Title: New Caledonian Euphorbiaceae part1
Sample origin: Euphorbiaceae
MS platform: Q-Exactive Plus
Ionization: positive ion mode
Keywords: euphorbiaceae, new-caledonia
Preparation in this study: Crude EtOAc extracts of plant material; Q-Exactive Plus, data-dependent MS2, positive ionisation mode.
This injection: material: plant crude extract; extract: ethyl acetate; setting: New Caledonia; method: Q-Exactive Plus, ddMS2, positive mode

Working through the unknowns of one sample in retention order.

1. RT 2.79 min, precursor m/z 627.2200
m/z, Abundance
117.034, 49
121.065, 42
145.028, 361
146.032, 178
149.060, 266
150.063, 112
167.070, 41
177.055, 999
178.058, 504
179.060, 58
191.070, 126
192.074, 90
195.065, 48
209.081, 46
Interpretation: Ion formula probably C29H37O15+. The selected precursor is its M+2 isotope peak.

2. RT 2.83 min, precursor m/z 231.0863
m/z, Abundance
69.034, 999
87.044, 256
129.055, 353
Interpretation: Low-mass fragments fit 87.044 C4H7O2+, 69.034 C4H5O+.

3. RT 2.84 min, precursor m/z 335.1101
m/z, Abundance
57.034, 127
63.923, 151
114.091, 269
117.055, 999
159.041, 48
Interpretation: Low-mass fragments fit 117.055 C5H9O3+, 57.034 C3H5O+.

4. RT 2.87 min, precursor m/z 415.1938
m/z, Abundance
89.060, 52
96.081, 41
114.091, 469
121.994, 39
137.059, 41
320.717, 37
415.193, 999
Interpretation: Low-mass fragments fit 96.081 C6H10N+, 89.060 C4H9O2+.

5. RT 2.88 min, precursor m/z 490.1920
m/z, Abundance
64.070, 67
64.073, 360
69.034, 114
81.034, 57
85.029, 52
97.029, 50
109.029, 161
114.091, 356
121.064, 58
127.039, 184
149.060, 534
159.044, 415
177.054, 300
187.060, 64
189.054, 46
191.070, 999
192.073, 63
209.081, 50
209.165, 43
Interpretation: Low-mass fragments fit 97.029 C5H5O2+, 85.029 C4H5O2+, 81.034 C5H5O+, 69.034 C4H5O+.

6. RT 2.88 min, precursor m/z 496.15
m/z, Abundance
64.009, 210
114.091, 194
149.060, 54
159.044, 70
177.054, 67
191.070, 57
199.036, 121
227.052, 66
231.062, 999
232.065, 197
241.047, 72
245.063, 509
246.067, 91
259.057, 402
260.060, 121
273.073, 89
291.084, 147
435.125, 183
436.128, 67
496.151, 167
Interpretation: Ion C21H28NaO12+, likely [M+Na]+ of C21H28O12; structure open. The selected precursor is its M+1 isotope peak.

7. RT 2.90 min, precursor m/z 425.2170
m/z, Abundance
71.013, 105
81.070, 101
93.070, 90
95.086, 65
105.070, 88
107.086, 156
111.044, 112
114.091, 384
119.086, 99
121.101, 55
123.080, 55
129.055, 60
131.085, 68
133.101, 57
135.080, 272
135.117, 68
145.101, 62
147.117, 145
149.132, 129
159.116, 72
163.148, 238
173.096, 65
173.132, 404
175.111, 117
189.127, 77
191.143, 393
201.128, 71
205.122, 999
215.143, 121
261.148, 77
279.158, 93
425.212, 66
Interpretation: Low-mass fragments fit 173.132 C13H17+, 163.148 C12H19+, 159.116 C12H15+, 149.132 C11H17+, 145.101 C11H13+, 131.085 C10H11+, 119.086 C9H11+, 107.086 C8H11+, 105.070 C8H9+, 95.086 C7H11+, 93.070 C7H9+, 81.070 C6H9+, 71.013 C3H3O2+.

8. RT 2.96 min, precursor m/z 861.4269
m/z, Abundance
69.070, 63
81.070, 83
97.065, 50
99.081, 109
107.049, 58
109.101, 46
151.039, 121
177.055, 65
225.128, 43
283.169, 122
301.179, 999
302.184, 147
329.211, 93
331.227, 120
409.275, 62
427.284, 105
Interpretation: Low-mass fragments fit 99.081 C6H11O+, 97.065 C6H9O+, 81.070 C6H9+, 69.070 C5H9+.

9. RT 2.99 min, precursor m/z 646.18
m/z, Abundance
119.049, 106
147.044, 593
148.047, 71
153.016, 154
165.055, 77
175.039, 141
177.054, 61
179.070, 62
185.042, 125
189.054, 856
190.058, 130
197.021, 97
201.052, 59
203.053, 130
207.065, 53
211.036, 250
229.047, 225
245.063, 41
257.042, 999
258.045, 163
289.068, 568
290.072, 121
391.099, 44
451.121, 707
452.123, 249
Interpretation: Ion formula probably C29H34NaO15+. The selected precursor is its M+1 isotope peak.

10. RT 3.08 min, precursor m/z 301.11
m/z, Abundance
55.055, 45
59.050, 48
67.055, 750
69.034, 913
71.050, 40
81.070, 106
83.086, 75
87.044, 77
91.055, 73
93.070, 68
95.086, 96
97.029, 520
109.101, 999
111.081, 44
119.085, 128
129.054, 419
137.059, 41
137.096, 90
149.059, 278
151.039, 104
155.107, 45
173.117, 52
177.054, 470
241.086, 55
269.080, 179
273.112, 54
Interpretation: Low-mass fragments fit 119.085 C9H11+, 109.101 C8H13+, 97.029 C5H5O2+, 95.086 C7H11+, 93.070 C7H9+, 91.055 C7H7+, 87.044 C4H7O2+, 83.086 C6H11+, 81.070 C6H9+, 69.034 C4H5O+, 67.055 C5H7+.

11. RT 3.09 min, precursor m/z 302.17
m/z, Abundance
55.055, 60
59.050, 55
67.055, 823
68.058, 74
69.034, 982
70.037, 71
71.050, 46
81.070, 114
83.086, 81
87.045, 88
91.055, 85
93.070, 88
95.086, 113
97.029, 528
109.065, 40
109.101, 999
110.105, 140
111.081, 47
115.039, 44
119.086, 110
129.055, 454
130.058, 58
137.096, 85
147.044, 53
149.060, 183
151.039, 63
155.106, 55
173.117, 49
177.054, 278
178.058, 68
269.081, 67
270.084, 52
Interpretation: Low-mass fragments fit 119.086 C9H11+, 109.101 C8H13+, 97.029 C5H5O2+, 95.086 C7H11+, 93.070 C7H9+, 91.055 C7H7+, 87.045 C4H7O2+, 83.086 C6H11+, 81.070 C6H9+, 69.034 C4H5O+, 67.055 C5H7+, 59.050 C3H7O+, 55.055 C4H7+.

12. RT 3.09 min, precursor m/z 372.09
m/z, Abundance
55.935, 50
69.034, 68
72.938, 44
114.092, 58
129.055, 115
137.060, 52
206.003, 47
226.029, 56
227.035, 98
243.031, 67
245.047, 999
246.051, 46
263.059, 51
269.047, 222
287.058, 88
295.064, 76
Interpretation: Low-mass fragments fit 114.092 C6H12NO+, 69.034 C4H5O+.

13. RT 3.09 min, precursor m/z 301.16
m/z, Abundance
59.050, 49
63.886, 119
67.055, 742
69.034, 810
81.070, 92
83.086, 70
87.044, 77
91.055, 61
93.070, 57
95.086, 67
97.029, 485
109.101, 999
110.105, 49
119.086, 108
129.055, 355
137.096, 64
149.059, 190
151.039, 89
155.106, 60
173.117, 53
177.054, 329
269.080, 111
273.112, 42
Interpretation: Low-mass fragments fit 119.086 C9H11+, 109.101 C8H13+, 97.029 C5H5O2+, 95.086 C7H11+, 93.070 C7H9+, 91.055 C7H7+, 87.044 C4H7O2+, 83.086 C6H11+, 81.070 C6H9+, 69.034 C4H5O+, 67.055 C5H7+.

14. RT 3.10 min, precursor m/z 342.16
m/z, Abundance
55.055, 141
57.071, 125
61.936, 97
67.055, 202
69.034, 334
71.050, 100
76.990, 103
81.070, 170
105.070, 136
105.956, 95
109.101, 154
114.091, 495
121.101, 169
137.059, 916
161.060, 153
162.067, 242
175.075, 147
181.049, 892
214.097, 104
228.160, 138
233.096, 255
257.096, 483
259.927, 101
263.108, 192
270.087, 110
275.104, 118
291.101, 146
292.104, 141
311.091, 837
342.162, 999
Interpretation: Low-mass fragments fit 109.101 C8H13+, 105.070 C8H9+, 81.070 C6H9+, 71.050 C4H7O+, 69.034 C4H5O+, 67.055 C5H7+, 57.071 C4H9+, 55.055 C4H7+.

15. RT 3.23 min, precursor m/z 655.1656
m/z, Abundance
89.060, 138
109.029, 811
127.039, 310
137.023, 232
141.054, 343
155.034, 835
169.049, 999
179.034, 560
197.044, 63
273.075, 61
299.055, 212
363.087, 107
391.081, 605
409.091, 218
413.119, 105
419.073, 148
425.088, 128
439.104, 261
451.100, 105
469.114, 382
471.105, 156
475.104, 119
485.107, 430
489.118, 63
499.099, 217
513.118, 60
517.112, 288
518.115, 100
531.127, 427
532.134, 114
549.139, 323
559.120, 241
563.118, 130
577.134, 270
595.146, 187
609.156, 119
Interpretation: Low-mass fragments fit 109.029 C6H5O2+, 89.060 C4H9O2+.

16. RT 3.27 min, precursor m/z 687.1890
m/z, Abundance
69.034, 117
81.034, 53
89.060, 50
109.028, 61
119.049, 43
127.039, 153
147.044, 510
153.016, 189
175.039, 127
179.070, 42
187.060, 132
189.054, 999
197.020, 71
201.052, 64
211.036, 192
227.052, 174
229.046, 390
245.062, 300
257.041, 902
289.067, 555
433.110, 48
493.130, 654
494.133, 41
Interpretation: Low-mass fragments fit 89.060 C4H9O2+, 81.034 C5H5O+, 69.034 C4H5O+.
